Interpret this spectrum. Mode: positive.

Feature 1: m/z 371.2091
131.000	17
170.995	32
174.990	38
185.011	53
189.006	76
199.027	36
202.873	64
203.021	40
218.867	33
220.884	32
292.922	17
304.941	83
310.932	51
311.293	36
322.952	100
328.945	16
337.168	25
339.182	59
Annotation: Precursor loses CH4O to 339.182. No formula scored well. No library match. The spectrum may be mixed. Elutes at 18.6 min. Energy setting: 32.

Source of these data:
Source: Homo sapiens
MS platform: Thermo Q Exactive HF-X Orbitrap
Study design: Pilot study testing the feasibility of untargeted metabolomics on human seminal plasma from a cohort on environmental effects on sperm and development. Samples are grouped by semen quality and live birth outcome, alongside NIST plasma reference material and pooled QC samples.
Sample: material: seminal plasma; clinical group: low semen quality; birth outcome: Not-live birth; chromatography: Reversed phase; Acquity UPLC HSS T3 C18 (100 x 2.1mm, 1.8um)
Title: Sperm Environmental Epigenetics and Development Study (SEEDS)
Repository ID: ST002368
